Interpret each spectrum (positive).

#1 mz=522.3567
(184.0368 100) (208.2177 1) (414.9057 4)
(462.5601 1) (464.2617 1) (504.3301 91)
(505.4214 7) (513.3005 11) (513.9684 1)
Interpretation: Ion formula probably C26H53NO7P+. Some main peaks are unassigned, so the spectrum may be mixed. Retention time: 467 s.

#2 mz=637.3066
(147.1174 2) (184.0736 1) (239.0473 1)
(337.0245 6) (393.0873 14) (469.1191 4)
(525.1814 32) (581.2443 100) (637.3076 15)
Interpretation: Precursor loses C4H8 to 581.2443. Candidate ion formulas, none certain: C33H51O8P2+ (score 0.44, explains 100%). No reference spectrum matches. Retention time: 484 s.

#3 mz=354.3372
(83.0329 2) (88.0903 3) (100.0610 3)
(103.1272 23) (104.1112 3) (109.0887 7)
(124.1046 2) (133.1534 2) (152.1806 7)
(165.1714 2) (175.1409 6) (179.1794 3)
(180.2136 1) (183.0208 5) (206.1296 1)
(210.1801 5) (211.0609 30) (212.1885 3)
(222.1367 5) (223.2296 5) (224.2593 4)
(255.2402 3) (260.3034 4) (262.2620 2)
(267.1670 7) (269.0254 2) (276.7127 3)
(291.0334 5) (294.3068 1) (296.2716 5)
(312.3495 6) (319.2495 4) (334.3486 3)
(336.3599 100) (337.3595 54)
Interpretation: Ion formula probably C22H44NO2+. Some main peaks are unassigned, so the spectrum may be mixed. Retention time: 481 s.

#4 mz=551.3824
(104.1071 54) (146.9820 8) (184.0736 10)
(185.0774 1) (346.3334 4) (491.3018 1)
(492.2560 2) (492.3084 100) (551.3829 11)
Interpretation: Ion formula probably C32H52N2NaO4+. Another ion of the same compound would help confirm this. Confidence 0.89. Retention time: 469 s.
Peak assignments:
- 551.3829: precursor
- 492.3084: C29H43NNaO4+
- 346.3334: C20H44NO3+
- 184.0736: C10H11NNaO+
- 104.1071: C5H14NO+

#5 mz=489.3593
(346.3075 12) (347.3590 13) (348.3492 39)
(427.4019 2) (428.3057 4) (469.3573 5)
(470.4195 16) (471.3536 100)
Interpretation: The ion is C30H49O5+. A better scan would help confirm this. Retention time: 487 s.

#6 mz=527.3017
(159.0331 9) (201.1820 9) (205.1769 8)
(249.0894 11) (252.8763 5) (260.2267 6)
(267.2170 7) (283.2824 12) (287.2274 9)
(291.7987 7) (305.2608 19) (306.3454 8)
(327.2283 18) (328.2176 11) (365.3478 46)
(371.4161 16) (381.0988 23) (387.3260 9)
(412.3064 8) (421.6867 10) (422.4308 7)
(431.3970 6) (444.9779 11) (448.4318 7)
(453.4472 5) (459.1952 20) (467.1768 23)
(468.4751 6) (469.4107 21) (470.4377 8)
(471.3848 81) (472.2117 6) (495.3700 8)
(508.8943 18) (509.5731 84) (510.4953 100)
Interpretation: Ion formula probably C31H43O7+. A better scan would help confirm this. Some main peaks are unassigned, so the spectrum may be mixed. Retention time: 502 s.

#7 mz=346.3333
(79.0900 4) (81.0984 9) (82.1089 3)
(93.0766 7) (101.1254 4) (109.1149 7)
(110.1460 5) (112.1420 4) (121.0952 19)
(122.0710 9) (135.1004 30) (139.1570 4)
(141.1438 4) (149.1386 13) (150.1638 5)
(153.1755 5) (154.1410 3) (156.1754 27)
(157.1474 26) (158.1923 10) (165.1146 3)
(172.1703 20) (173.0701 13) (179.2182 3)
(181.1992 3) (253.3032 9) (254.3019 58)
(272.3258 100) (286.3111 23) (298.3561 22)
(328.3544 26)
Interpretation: Precursor loses C2H4O2 to 286.3111. Low-mass fragments fit 172.1703 C10H22NO+, 156.1754 C10H22N+. No formula scored well. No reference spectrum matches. Retention time: 470 s.

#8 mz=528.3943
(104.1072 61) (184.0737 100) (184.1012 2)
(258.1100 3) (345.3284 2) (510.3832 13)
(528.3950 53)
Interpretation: Precursor loses H2O to 510.3832. Low-mass fragments fit 104.1072 C5H14NO+. Commonly read as 104.1072 (choline), though other structures fit. No formula scored well. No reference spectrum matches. Retention time: 481 s.

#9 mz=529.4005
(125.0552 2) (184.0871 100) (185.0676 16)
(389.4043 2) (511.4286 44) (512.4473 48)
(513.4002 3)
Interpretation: Ion formula probably C32H53N2O4+. A better scan would help confirm this. Retention time: 464 s.

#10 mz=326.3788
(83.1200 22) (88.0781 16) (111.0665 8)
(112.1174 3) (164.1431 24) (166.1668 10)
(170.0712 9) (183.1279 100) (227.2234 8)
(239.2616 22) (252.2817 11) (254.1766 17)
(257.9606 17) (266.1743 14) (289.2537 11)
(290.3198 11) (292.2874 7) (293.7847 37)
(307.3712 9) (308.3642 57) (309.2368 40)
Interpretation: Ion formula probably C22H48N+. Some main peaks are unassigned, so the spectrum may be mixed. Retention time: 491 s.

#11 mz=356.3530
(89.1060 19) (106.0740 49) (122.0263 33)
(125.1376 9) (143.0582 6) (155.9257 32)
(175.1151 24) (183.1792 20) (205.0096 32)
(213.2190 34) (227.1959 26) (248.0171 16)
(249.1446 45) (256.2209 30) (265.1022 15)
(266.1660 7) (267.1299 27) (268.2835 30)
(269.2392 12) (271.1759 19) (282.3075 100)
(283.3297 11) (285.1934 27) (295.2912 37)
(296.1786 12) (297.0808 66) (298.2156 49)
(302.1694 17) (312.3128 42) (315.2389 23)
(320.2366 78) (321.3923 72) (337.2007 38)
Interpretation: Ion formula probably C22H46NO2+. Some main peaks are unassigned, so the spectrum may be mixed. Retention time: 506 s.

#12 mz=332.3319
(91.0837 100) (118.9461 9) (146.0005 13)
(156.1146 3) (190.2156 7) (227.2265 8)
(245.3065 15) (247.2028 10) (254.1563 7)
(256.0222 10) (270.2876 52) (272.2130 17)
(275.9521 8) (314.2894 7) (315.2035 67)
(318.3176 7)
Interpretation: The ion is C23H42N+. A better scan would help confirm this. Some main peaks are unassigned, so the spectrum may be mixed. Retention time: 464 s.

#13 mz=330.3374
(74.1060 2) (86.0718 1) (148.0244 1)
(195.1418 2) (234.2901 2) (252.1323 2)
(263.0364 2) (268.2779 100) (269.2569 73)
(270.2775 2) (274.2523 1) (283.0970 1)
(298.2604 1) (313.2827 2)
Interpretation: The ion is C20H44NO2+. Retention time: 505 s.

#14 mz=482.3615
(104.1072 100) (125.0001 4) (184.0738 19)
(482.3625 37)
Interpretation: Probably LPC O-16:0, C24H52NO6P, as [M+H]+. Confidence 0.84. Retention time: 504 s.
Peak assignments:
- 482.3625: precursor
- 184.0738: C5H15NO4P+
- 125.0001: C2H6O4P+
- 104.1072: C5H14NO+

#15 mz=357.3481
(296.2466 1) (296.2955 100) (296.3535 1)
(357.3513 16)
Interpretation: [M+H]+ of C21H44N2O2; a weak lead is 3-(hexadecanoylamino)-N,N-dimethylpropan-1-amine oxide, CCCCCCCCCCCCCCCC(=O)NCCC[N+](C)(C)[O-] or something close to it. Confidence 0.50. Retention time: 490 s.
Peak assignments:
- 357.3513: precursor
- 296.2955: C19H38NO+
Structure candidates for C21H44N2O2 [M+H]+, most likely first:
- 3-(hexadecanoylamino)-N,N-dimethylpropan-1-amine oxide, CCCCCCCCCCCCCCCC(=O)NCCC[N+](C)(C)[O-] (0.50)
- something else (0.50)

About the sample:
Species: Homo sapiens
Mass spectrometer: LTQ Orbitrap Velos
Study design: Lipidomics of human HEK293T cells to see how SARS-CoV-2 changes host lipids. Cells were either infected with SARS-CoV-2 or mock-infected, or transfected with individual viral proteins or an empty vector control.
Strain: HEK293T
Material: cells
Time: 48 h
Treatment: viral protein orf8 plasmid
Dataset: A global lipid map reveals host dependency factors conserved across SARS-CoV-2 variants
